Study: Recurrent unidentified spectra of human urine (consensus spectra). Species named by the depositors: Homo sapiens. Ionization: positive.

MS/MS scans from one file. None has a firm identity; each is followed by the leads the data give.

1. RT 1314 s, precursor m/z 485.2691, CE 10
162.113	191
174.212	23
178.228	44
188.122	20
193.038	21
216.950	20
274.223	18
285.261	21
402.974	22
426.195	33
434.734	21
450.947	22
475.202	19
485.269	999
Neutral losses: C3H9N to 426.195. Fragments with one fitting formula: 162.113 C7H16NO3+.

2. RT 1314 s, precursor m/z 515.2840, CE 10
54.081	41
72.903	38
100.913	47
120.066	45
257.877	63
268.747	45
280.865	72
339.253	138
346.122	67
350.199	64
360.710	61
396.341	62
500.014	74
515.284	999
Neutral losses: C6H8O6 to 339.253. Fragments with one fitting formula: 120.066 C4H10NO3+.

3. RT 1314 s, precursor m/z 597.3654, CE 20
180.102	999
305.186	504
Likely Stercobilinogen, CCC1C(=O)NC(Cc2[nH]c(Cc3[nH]c(CC4NC(=O)C(C)C4CC)c(C)c3CCC(=O)O)c(CCC(=O)O)c2C)C1C (C33H48N4O6, [M+H]+). Likely class: Tetrapyrroles and derivatives.
Possible structures for C33H48N4O6 [M+H]+ (probability): Stercobilinogen, CCC1C(=O)NC(Cc2[nH]c(Cc3[nH]c(CC4NC(=O)C(C)C4CC)c(C)c3CCC(=O)O)c(CCC(=O)O)c2C)C1C: 71%; something else: 29%

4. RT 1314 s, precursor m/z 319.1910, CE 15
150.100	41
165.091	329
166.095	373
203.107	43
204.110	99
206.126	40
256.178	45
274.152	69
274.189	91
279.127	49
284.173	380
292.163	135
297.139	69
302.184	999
Ion formula C19H27O4+; adduct and structure open. This scan alone may not settle the call. Some main peaks are unassigned, so the spectrum may be mixed.

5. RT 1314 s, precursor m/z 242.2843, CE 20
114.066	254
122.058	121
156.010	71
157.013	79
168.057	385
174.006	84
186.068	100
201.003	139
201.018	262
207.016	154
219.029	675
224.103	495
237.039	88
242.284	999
Tentative composition C16H36N+.

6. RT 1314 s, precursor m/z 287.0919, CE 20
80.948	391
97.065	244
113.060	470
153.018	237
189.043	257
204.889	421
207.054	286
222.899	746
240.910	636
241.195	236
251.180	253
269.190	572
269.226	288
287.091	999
Fragments with one fitting formula: 113.060 C6H9O2+, 97.065 C6H9O+.

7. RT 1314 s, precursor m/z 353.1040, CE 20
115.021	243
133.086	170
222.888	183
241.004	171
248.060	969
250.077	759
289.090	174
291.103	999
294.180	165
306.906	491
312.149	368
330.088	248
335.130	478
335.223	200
Fragments with one fitting formula: 133.086 C6H13O3+. Commonly read as 133.086 (polyethylene glycol unit), though other structures fit.

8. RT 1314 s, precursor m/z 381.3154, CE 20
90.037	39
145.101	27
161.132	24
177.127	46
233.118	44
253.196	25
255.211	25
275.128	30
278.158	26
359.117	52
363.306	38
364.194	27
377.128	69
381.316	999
Tentative composition C27H41O+. Another ion of the same compound would help confirm this.

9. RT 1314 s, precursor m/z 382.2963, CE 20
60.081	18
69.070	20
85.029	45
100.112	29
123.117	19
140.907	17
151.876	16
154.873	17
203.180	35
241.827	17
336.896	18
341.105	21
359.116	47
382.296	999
Ion formula C22H40NO4+; adduct and structure open. This scan alone may not settle the call.

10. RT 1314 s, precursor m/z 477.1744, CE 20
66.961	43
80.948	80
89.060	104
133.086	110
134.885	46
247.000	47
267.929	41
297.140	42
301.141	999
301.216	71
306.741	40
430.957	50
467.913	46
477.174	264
Tentative composition C22H30NaO10+. This scan alone may not settle the call.

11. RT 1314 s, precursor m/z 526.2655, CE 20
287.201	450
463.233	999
Likely formula C26H36O10 ([M+NH4]+, ion C26H40NO10+).

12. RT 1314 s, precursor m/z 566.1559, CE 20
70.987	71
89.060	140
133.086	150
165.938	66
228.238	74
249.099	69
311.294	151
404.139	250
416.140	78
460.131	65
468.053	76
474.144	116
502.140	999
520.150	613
Formula candidates: C31H24N3O8+ (score 0.23, explains 62%). Neutral losses: CH2O2 to 520.150, CH2O2 + H2O to 502.140. Fragments with one fitting formula: 133.086 C6H13O3+, 89.060 C4H9O2+.

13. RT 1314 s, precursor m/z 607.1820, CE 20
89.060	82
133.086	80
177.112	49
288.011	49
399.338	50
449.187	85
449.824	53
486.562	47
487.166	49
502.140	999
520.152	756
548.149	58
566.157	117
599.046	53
Fragments with one fitting formula: 133.086 C6H13O3+, 89.060 C4H9O2+.

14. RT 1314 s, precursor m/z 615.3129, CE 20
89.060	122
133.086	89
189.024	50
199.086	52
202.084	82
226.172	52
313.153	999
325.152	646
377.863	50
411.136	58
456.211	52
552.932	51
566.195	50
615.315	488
Fragments with one fitting formula: 133.086 C6H13O3+, 89.060 C4H9O2+.

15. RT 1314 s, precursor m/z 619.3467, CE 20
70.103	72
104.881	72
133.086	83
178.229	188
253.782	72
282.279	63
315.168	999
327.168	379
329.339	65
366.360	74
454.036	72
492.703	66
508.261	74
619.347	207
Tentatively Stercobilinogen, CCC1C(=O)NC(Cc2[nH]c(Cc3[nH]c(CC4NC(=O)C(C)C4CC)c(C)c3CCC(=O)O)c(CCC(=O)O)c2C)C1C (C33H48N4O6, [M+Na]+). Likely class: Tetrapyrroles and derivatives. Another ion of the same compound would help confirm this.

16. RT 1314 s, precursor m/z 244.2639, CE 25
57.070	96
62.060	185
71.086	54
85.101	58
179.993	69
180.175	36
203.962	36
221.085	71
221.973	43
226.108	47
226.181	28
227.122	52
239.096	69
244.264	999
Assigned ions: 85.101 C6H13+, 62.060 C2H8NO+, 57.070 C4H9+. Likely formula C15H33NO ([M+H]+, ion C15H34NO+).

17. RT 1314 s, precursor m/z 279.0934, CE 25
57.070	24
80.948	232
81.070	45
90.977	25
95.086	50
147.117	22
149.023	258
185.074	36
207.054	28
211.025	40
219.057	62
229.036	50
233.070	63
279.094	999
Tentative composition C18H16OP+. This spectrum alone may not be enough to confirm it.

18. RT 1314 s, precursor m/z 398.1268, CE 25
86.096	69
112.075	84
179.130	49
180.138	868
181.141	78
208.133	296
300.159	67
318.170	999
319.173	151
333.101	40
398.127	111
Formula candidates: C18H24NO7S+ (score 0.62, explains 75%). Assuming C18H24NO7S+: peaks explained: 318.170 C18H24NO4+, 300.159 C18H22NO3+, 208.133 C12H18NO2+, 180.138 C11H18NO+, 112.075 C6H10NO+, 86.096 C5H12N+. Neutral losses: SO3 to 318.170.

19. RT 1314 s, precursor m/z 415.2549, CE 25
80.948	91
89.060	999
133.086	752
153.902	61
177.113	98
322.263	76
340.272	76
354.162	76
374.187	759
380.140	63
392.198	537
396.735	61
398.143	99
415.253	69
Likely Nonaethylene glycol, OCCOCCOCCOCCOCCOCCOCCOCCOCCO (C18H38O10, [M+H]+). This scan alone may not settle the call.
Possible structures for C18H38O10 [M+H]+ (probability): Nonaethylene glycol, OCCOCCOCCOCCOCCOCCOCCOCCOCCO: 76%; something else: 24%

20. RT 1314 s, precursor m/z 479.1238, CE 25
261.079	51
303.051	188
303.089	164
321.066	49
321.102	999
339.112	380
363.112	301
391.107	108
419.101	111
Formula candidates: C20H23N4O8S+ (score 0.25, explains 85%).

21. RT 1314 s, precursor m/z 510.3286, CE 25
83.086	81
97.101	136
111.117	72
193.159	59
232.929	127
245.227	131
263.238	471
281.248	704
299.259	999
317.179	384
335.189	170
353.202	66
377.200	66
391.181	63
Fragments with one fitting formula: 111.117 C8H15+, 97.101 C7H13+, 83.086 C6H11+.

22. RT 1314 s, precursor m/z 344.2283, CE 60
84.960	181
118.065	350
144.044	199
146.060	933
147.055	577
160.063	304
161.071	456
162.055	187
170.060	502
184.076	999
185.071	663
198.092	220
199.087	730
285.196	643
Fragments with one fitting formula: 118.065 C8H8N+.

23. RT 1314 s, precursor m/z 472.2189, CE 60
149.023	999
Likely formula C22H30O10 ([M+NH4]+, ion C22H34NO10+). Likely class: Organooxygen compounds. This scan alone may not settle the call.

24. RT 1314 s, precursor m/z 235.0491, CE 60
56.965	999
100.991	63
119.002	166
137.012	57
Likely calcium adduct ion: CaC7H15O6+.

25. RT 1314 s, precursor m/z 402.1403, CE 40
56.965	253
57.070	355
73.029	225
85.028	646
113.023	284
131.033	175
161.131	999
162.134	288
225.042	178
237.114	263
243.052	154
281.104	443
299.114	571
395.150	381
Fragments: 299.114 C14H19O7+, 85.028 C4H5O2+, 57.070 C4H9+. Tentative composition C17H24NO10+.

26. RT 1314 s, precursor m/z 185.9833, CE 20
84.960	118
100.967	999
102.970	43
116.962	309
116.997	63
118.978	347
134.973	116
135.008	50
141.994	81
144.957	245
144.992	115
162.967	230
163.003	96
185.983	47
Likely inorganic or metal-containing ion.

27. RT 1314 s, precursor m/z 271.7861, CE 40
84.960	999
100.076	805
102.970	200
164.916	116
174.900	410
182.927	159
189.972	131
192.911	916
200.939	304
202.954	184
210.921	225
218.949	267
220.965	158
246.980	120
Likely inorganic or metal-containing ion.

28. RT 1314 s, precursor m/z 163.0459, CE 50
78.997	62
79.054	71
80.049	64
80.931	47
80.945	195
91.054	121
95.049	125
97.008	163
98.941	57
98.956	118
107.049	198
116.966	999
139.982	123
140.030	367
Fragments with one fitting formula: 91.054 C7H7+, 80.049 C5H6N+.

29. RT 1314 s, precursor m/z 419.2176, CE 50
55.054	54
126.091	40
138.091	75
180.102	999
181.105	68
Formula candidates: C22H31N2O6+ (score 0.37, explains 81%). Fragments with one fitting formula: 138.091 C8H12NO+, 55.054 C4H7+.
